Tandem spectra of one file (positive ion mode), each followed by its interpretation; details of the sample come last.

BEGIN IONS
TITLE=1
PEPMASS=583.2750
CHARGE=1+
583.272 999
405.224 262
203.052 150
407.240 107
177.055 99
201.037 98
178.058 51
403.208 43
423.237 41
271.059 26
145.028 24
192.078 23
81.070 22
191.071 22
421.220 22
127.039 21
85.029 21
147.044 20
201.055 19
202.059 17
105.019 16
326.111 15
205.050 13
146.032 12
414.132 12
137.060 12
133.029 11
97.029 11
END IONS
Low-mass fragments fit 127.039 C6H7O3+, 105.019 C3H5O4+, 85.029 C4H5O2+, 81.070 C6H9+. No confident formula. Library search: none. Retention 3.9 min.

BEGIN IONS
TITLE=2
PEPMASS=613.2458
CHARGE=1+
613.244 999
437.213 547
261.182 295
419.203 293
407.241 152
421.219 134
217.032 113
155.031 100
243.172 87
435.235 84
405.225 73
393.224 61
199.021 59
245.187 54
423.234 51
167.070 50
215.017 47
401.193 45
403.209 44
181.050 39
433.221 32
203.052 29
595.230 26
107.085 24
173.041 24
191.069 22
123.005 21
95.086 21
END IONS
Candidate ion formulas, none certain: C28H46NaO9S2+ (100% of fragment height). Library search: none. Retention 3.9 min.

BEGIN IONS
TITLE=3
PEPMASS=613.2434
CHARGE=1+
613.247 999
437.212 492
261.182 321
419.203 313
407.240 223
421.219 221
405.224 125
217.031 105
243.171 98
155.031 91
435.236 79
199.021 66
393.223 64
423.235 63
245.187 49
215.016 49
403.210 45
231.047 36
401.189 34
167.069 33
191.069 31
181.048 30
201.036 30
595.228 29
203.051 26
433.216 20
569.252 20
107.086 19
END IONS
Ion C27H42NaO14+, likely [M+Na]+ of C27H42O14; structure open. Retention 4.0 min.
Assigned peaks: 155.031: C5H8NaO4+; 181.048: C7H10NaO4+; 191.069: C9H12NaO3+; 199.021: C6H8NaO6+; 215.016: C6H8NaO7+; 217.031: C6H10NaO7+; 231.047: C7H12NaO7+; 243.171: C15H24NaO+; 245.187: C15H26NaO+; 261.182: C15H26NaO2+; 403.210: C21H32NaO6+; 405.224: C21H34NaO6+; 407.240: C21H36NaO6+; 419.203: C21H32NaO7+ loss of C6H10O7; 421.219: C21H34NaO7+ loss of C6H8O7; 423.235: C21H36NaO7+ loss of C6H6O7; 435.236: C22H36NaO7+ loss of C5H6O7; 613.247: precursor

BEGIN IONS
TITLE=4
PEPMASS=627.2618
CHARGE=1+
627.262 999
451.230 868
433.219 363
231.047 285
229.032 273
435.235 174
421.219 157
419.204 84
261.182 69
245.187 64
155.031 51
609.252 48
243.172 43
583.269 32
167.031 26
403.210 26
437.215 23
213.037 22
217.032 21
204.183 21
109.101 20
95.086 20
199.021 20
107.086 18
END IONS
Ion formula probably C28H44NaO14+. Another ion of the same compound would help confirm this. Retention 4.0 min.
Assigned peaks: 155.031: C5H8NaO4+; 229.032: C7H10NaO7+; 231.047: C7H12NaO7+; 243.172: C15H24NaO+; 245.187: C15H26NaO+; 261.182: C15H26NaO2+; 419.204: C21H32NaO7+; 421.219: C21H34NaO7+; 433.219: C22H34NaO7+ loss of C6H10O7; 435.235: C22H36NaO7+ loss of C6H8O7; 451.230: C22H36NaO8+ loss of C6H8O6; 609.252: C28H42NaO13+ loss of H2O; 627.262: precursor

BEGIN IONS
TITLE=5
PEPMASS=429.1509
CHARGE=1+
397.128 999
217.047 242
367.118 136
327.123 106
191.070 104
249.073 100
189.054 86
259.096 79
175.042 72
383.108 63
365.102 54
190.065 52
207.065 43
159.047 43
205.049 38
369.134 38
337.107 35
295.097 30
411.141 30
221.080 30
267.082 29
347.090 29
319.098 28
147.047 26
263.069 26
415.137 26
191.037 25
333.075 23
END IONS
Ion formula probably C21H26NaO8+. Another ion of the same compound would help confirm this. Retention 4.0 min.
Assigned peaks: 189.054: C11H9O3+; 191.070: C11H11O3+; 207.065: C11H11O4+; 217.047: C10H10NaO4+; 259.096: C15H15O4+ loss of C6H11NaO4; 327.123: C19H19O5+ loss of C2H7NaO3; 397.128: C20H22NaO7+ loss of CH4O

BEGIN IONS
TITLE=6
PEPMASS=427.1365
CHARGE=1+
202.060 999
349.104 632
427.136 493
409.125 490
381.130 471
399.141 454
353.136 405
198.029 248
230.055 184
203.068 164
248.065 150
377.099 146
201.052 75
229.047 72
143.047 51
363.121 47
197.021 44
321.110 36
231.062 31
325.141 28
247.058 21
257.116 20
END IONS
Likely calcium adduct ion: CaC15H28N2O8Na+. Retention 4.0 min.

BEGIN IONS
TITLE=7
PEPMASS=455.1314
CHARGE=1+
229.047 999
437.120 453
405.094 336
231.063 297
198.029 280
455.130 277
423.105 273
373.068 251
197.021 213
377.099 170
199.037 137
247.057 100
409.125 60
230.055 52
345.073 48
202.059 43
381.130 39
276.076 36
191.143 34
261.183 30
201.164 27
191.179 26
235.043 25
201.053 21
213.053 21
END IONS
Ion formula probably C22H24NaO9+. Retention 4.0 min.
Assigned peaks: 197.021: C10H6NaO3+; 198.029: C10H7NaO3+•; 199.037: C10H8NaO3+; 229.047: C11H10NaO4+; 231.063: C11H12NaO4+; 247.057: C11H12NaO5+; 377.099: C20H18NaO6+ loss of C2H6O3; 423.105: C21H20NaO8+ loss of CH4O; 437.120: C22H22NaO8+ loss of H2O; 455.130: precursor

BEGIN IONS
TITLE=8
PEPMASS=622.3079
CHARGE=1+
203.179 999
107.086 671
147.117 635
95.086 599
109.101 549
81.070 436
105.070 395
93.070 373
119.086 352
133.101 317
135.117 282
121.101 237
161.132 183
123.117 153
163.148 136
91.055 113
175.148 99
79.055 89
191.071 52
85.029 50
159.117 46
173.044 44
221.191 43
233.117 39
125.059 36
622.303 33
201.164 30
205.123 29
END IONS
Ion formula probably C28H48NO14+. Retention 4.0 min.
Assigned peaks: 79.055: C6H7+; 81.070: C6H9+; 85.029: C4H5O2+; 91.055: C7H7+; 93.070: C7H9+; 95.086: C7H11+; 105.070: C8H9+; 107.086: C8H11+; 109.101: C8H13+; 119.086: C9H11+; 121.101: C9H13+; 123.117: C9H15+; 133.101: C10H13+; 135.117: C10H15+; 147.117: C11H15+; 159.117: C12H15+; 161.132: C12H17+; 163.148: C12H19+; 173.044: C7H9O5+; 175.148: C13H19+; 191.071: C11H11O3+; 203.179: C15H23+; 221.191: C15H25O+; 622.303: precursor

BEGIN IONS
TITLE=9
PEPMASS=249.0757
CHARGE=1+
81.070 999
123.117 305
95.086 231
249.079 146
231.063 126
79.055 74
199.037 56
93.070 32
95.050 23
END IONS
Ion formula probably C13H13O5+. May be an in-source fragment. Retention 4.1 min.
Assigned peaks: 79.055: C6H7+ loss of C7H6O5; 81.070: C6H9+ loss of C7H4O5; 249.079: precursor

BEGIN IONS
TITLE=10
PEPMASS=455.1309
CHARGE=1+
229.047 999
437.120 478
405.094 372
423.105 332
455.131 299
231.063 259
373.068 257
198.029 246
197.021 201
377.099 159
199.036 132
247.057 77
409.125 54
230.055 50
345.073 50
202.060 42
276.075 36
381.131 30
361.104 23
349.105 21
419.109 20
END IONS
Ion formula probably C22H24NaO9+. Retention 4.1 min.
Assigned peaks: 197.021: C10H6NaO3+; 198.029: C10H7NaO3+•; 199.036: C10H8NaO3+; 229.047: C11H10NaO4+; 231.063: C11H12NaO4+; 377.099: C20H18NaO6+ loss of C2H6O3; 409.125: C21H22NaO7+ loss of CH2O2; 423.105: C21H20NaO8+ loss of CH4O; 437.120: C22H22NaO8+ loss of H2O; 455.131: precursor

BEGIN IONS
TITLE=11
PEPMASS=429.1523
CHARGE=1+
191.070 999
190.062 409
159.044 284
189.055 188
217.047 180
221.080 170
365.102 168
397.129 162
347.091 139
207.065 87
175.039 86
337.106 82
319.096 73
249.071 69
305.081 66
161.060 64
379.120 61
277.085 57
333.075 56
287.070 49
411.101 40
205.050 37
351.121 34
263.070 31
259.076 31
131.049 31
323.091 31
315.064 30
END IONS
Ion C23H25O8+, likely [M+H]+ of C23H24O8; structure open. Retention 4.1 min.
Ranked candidates for C23H24O8 [M+H]+: COC(=O)C=Cc1ccc(OCOc2ccc(C=CC(=O)OC)cc2OC)c(OC)c1 0.18; COC(=O)C=Cc1cc(OC)c2c(c1)C(C(=O)OC)C(c1ccc(OC)c(OC)c1)O2 0.07; other 0.75
Assigned peaks: 159.044: C10H7O2+; 161.060: C10H9O2+; 175.039: C10H7O3+; 189.055: C11H9O3+; 190.062: C11H10O3+•; 191.070: C11H11O3+; 221.080: C12H13O4+; 333.075: C20H13O5+ loss of C3H12O3; 337.106: C20H17O5+ loss of C3H8O3; 347.091: C21H15O5+ loss of C2H10O3; 365.102: C21H17O6+ loss of C2H8O2; 379.120: C22H19O6+ loss of CH6O2; 397.129: C22H21O7+ loss of CH4O

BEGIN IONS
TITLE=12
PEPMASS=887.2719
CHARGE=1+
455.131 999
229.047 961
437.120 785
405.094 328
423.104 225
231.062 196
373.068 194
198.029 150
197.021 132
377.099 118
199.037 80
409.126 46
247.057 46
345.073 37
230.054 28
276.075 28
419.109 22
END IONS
Ion formula probably C44H48NaO18+. Retention 4.2 min.
Assigned peaks: 197.021: C10H6NaO3+; 198.029: C10H7NaO3+•; 199.037: C10H8NaO3+; 229.047: C11H10NaO4+; 231.062: C11H12NaO4+; 247.057: C11H12NaO5+; 373.068: C20H14NaO6+; 377.099: C20H18NaO6+; 405.094: C21H18NaO7+; 409.126: C21H22NaO7+; 423.104: C21H20NaO8+; 437.120: C22H22NaO8+; 455.131: C22H24NaO9+

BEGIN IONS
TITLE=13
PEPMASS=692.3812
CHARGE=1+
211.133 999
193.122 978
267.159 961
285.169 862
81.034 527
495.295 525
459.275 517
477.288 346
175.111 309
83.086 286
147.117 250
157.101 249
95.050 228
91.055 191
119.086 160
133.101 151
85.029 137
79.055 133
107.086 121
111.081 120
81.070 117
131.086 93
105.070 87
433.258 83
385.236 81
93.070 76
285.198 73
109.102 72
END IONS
Likely the lipid MGDG 24:4;O4 (C33H54O14, [M+NH4]+). Retention 4.2 min.
Assigned peaks: 79.055: C6H7+; 81.034: C5H5O+; 81.070: C6H9+; 83.086: C6H11+; 85.029: C4H5O2+; 91.055: C7H7+; 93.070: C7H9+; 95.050: C6H7O+; 105.070: C8H9+; 107.086: C8H11+; 109.102: C8H13+; 111.081: C7H11O+; 119.086: C9H11+; 131.086: C10H11+; 133.101: C10H13+; 147.117: C11H15+; 157.101: C12H13+; 175.111: C12H15O+; 193.122: C12H17O2+; 211.133: C12H19O3+; 267.159: C15H23O4+; 495.295: C27H43O8+ loss of C6H15NO6

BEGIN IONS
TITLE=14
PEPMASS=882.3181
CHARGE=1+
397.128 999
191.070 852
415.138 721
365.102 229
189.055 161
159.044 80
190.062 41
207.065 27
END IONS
Ion formula probably C44H52NO18+. Another ion of the same compound would help confirm this. Retention 4.2 min.
Assigned peaks: 159.044: C10H7O2+; 189.055: C11H9O3+; 191.070: C11H11O3+; 365.102: C21H17O6+; 397.128: C22H21O7+; 415.138: C22H23O8+

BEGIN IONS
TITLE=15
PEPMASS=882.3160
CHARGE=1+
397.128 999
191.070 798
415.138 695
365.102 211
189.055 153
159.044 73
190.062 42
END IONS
Ion formula probably C44H52NO18+. Another ion of the same compound would help confirm this. Retention 4.3 min.
Assigned peaks: 159.044: C10H7O2+; 189.055: C11H9O3+; 191.070: C11H11O3+; 365.102: C21H17O6+; 397.128: C22H21O7+; 415.138: C22H23O8+

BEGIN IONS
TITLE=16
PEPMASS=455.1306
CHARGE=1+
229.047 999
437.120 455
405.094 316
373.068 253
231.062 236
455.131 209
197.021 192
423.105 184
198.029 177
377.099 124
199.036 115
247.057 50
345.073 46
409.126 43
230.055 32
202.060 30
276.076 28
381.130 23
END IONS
Ion formula probably C22H24NaO9+. Retention 4.3 min.
Assigned peaks: 197.021: C10H6NaO3+; 198.029: C10H7NaO3+•; 199.036: C10H8NaO3+; 229.047: C11H10NaO4+; 231.062: C11H12NaO4+; 377.099: C20H18NaO6+ loss of C2H6O3; 409.126: C21H22NaO7+ loss of CH2O2; 423.105: C21H20NaO8+ loss of CH4O; 437.120: C22H22NaO8+ loss of H2O; 455.131: precursor

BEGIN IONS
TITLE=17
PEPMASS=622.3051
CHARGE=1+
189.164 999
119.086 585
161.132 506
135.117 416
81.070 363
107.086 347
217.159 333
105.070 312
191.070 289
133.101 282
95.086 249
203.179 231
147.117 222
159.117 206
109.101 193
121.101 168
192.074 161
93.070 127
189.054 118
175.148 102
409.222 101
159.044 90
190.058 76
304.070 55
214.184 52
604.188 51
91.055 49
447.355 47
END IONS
Ion formula probably C28H48NO14+. Retention 4.3 min.
Assigned peaks: 81.070: C6H9+; 91.055: C7H7+; 93.070: C7H9+; 95.086: C7H11+; 105.070: C8H9+; 107.086: C8H11+; 109.101: C8H13+; 119.086: C9H11+; 121.101: C9H13+; 133.101: C10H13+; 135.117: C10H15+; 147.117: C11H15+; 159.044: C10H7O2+; 159.117: C12H15+; 161.132: C12H17+; 175.148: C13H19+; 189.054: C11H9O3+; 189.164: C14H21+; 191.070: C11H11O3+; 203.179: C15H23+; 217.159: C15H21O+; 409.222: C22H33O7+

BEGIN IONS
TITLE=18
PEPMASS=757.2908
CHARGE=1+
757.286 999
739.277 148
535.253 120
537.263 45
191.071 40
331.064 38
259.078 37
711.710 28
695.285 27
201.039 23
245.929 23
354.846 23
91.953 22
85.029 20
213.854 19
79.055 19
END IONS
Low-mass fragments fit 85.029 C4H5O2+, 79.055 C6H7+. No confident formula. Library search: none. Retention 4.4 min.

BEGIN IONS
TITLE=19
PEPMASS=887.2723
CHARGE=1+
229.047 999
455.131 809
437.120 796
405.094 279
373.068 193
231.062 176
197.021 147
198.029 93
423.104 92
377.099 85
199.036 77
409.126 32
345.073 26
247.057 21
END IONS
Ion formula probably C44H48NaO18+. Retention 4.4 min.
Assigned peaks: 197.021: C10H6NaO3+; 199.036: C10H8NaO3+; 229.047: C11H10NaO4+; 231.062: C11H12NaO4+; 373.068: C20H14NaO6+; 377.099: C20H18NaO6+; 405.094: C21H18NaO7+; 423.104: C21H20NaO8+; 437.120: C22H22NaO8+; 455.131: C22H24NaO9+

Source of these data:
Organism or sample type: Stachytarpheta cayennensis
Mass spectrometer: Q Exactive
Latitude and longitude as deposited: 21.62 N, 158.02 W
Method: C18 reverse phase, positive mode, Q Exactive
Extract: methanol-water (4:1)
Material: plant
Title: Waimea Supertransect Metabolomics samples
